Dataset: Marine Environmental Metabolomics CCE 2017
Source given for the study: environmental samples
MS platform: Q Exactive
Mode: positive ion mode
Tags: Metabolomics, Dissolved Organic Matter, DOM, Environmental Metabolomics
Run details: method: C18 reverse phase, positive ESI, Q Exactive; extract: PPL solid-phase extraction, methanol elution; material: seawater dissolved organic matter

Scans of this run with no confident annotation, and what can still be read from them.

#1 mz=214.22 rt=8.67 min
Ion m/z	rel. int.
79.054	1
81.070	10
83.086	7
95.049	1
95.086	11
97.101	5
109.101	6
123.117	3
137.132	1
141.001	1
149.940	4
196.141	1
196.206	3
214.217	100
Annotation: Formula: undetermined. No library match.

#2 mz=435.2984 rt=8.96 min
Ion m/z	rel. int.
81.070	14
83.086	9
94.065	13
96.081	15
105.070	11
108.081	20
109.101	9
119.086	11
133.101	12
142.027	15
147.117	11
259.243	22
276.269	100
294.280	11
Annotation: Small ions: 147.117 C11H15+, 133.101 C10H13+, 119.086 C9H11+, 109.101 C8H13+, 108.081 C7H10N+, 105.070 C8H9+, 96.081 C6H10N+, 94.065 C6H8N+, 83.086 C6H11+, 81.070 C6H9+. Formula: undetermined. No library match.

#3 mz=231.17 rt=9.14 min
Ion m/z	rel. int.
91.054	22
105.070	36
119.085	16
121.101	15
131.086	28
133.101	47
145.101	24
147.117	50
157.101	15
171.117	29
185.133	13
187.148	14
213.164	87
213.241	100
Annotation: Small ions: 121.101 C9H13+. Formula: undetermined. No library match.

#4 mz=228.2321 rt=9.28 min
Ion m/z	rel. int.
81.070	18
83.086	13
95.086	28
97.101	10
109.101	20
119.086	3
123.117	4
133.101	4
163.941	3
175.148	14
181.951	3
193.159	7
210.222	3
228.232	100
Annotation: Small ions: 97.101 C7H13+, 83.086 C6H11+. Formula: undetermined. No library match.

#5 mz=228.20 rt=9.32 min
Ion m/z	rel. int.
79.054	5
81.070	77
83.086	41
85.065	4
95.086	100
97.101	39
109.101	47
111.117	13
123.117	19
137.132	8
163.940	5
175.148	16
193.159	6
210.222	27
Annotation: Formula: undetermined. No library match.

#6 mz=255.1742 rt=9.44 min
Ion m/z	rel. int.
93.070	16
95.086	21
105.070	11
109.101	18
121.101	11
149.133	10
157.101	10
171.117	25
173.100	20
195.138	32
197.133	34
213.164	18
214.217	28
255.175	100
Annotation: Small ions: 171.117 C13H15+, 149.133 C11H17+, 121.101 C9H13+, 109.101 C8H13+, 105.070 C8H9+, 95.086 C7H11+, 93.070 C7H9+. Formula: undetermined. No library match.

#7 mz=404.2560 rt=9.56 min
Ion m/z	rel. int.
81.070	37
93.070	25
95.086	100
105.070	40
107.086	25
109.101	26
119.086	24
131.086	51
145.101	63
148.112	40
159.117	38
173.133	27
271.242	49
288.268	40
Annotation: Small ions: 173.133 C13H17+, 159.117 C12H15+, 148.112 C10H14N+, 131.086 C10H11+, 119.086 C9H11+, 109.101 C8H13+, 107.086 C8H11+, 105.070 C8H9+, 95.086 C7H11+, 93.070 C7H9+, 81.070 C6H9+. Formula: undetermined. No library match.

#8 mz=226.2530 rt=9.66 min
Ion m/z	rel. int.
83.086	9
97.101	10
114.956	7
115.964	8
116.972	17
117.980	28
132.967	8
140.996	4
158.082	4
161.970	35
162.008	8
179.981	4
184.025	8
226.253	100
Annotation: Small ions: 97.101 C7H13+, 83.086 C6H11+. Formula: undetermined. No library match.

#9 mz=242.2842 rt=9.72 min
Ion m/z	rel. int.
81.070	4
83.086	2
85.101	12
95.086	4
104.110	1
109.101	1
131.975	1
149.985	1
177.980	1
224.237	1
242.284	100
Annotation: Small ions: 85.101 C6H13+. Formula: undetermined. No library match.

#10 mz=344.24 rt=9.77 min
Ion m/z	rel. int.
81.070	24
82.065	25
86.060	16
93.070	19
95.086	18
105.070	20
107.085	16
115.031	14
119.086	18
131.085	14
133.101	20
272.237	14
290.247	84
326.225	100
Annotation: Small ions: 133.101 C10H13+, 131.085 C10H11+, 119.086 C9H11+, 107.085 C8H11+, 105.070 C8H9+, 95.086 C7H11+, 93.070 C7H9+, 86.060 C4H8NO+, 82.065 C5H8N+, 81.070 C6H9+. Formula: undetermined. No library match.

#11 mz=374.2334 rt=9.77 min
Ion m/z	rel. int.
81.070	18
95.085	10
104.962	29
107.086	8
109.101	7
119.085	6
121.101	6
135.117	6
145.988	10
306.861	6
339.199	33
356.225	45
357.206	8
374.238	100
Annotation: Small ions: 135.117 C10H15+, 121.101 C9H13+, 119.085 C9H11+, 109.101 C8H13+, 107.086 C8H11+, 95.085 C7H11+, 81.070 C6H9+. Formula: undetermined. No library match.

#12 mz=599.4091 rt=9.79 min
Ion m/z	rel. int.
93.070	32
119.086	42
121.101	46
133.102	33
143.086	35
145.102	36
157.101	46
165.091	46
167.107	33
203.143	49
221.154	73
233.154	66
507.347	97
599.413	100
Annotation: Small ions: 143.086 C11H11+, 133.102 C10H13+, 121.101 C9H13+, 119.086 C9H11+, 93.070 C7H9+. Formula: undetermined. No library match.

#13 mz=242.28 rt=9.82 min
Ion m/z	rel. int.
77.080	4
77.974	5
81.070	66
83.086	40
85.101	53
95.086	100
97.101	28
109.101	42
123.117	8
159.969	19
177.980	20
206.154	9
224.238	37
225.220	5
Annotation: Formula: undetermined. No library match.

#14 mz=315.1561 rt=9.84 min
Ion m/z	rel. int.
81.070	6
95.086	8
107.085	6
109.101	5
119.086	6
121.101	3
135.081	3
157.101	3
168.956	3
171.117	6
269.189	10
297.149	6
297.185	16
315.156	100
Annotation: Small ions: 171.117 C13H15+, 135.081 C9H11O+, 121.101 C9H13+, 119.086 C9H11+, 109.101 C8H13+, 107.085 C8H11+, 95.086 C7H11+, 81.070 C6H9+. Formula: undetermined. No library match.

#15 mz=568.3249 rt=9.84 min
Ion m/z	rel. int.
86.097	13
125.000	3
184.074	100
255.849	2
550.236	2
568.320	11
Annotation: Small ions: 86.097 C5H12N+. Formula: undetermined. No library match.
